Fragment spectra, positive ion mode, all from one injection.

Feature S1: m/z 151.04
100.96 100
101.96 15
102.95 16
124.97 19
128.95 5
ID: Likely inorganic or metal-containing ion. This scan alone may not settle the call. RT 39.1 min.

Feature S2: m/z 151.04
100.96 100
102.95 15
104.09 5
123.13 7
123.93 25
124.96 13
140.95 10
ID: Likely inorganic or metal-containing ion. This scan alone may not settle the call. RT 40.2 min.

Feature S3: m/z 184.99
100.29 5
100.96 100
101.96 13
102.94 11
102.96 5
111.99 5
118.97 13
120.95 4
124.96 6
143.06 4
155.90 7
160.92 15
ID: Likely inorganic or metal-containing ion. This scan alone may not settle the call. RT 39.4 min.

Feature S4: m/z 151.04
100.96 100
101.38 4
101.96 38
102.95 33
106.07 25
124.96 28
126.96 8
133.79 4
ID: Likely inorganic or metal-containing ion. This scan alone may not settle the call. RT 38.7 min.

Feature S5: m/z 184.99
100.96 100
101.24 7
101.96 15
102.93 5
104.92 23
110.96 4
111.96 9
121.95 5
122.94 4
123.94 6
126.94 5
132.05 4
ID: Likely inorganic or metal-containing ion. This scan alone may not settle the call. RT 39.6 min.

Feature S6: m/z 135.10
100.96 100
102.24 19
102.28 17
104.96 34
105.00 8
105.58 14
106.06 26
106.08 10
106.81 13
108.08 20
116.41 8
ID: Ion formula C6H15O3+; adduct and structure open. This scan alone may not settle the call. RT 39.3 min.

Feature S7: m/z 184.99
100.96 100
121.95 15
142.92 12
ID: Likely inorganic or metal-containing ion. This scan alone may not settle the call. RT 40.2 min.

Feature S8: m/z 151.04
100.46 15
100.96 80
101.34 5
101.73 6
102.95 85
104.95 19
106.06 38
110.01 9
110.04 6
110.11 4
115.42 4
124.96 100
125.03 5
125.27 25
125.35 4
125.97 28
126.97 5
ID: Likely inorganic or metal-containing ion. This scan alone may not settle the call. RT 39.0 min.

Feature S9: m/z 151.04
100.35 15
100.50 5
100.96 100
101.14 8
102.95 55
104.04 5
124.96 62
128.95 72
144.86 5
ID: Likely inorganic or metal-containing ion. This scan alone may not settle the call. RT 40.0 min.

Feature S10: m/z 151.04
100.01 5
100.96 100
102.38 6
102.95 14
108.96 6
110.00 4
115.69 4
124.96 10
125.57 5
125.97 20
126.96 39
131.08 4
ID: Likely inorganic or metal-containing ion. This scan alone may not settle the call. RT 39.9 min.

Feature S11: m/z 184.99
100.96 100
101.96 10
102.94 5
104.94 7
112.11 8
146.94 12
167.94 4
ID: Likely inorganic or metal-containing ion. This scan alone may not settle the call. RT 39.6 min.

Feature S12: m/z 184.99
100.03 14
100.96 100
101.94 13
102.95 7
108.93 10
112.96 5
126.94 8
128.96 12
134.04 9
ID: Likely inorganic or metal-containing ion. This scan alone may not settle the call. RT 39.2 min.

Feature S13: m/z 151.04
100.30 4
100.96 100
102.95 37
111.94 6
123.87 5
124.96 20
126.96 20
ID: Likely inorganic or metal-containing ion. This scan alone may not settle the call. RT 39.5 min.

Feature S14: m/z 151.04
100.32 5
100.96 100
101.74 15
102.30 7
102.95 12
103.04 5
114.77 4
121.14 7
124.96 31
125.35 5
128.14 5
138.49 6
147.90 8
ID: Likely inorganic or metal-containing ion. This scan alone may not settle the call. RT 39.4 min.

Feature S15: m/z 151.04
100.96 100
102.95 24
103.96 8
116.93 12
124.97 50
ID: Likely inorganic or metal-containing ion. This scan alone may not settle the call. RT 38.9 min.

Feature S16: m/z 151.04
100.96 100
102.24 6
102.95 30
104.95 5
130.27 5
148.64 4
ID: Likely inorganic or metal-containing ion. This scan alone may not settle the call. RT 40.0 min.

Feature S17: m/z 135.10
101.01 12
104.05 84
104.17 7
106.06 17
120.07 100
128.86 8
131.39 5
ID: Ion formula C6H15O3+; adduct and structure open. This scan alone may not settle the call. RT 39.2 min.

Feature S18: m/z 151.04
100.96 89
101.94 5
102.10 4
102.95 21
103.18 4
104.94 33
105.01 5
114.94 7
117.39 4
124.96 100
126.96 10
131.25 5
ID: Likely inorganic or metal-containing ion. This scan alone may not settle the call. RT 39.4 min.

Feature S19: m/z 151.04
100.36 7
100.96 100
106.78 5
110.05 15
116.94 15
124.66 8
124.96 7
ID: Likely inorganic or metal-containing ion. This scan alone may not settle the call. RT 40.1 min.

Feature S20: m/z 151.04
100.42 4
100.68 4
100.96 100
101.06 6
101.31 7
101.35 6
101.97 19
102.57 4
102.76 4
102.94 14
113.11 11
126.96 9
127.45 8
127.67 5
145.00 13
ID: Likely inorganic or metal-containing ion. This scan alone may not settle the call. RT 38.6 min.

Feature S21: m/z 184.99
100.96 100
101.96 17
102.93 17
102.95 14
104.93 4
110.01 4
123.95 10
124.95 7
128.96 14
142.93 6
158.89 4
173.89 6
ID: Likely inorganic or metal-containing ion. This scan alone may not settle the call. RT 38.9 min.

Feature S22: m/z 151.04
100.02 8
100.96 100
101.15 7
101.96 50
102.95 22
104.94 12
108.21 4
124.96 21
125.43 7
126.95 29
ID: Likely inorganic or metal-containing ion. This scan alone may not settle the call. RT 39.8 min.

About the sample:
Acquired on: 6530 QTOF/MS
Sample metadata: run type: blank
Data set: sildenafil citrate in vitro metabolism data at human, rat, mouse, monkey, dog microsome
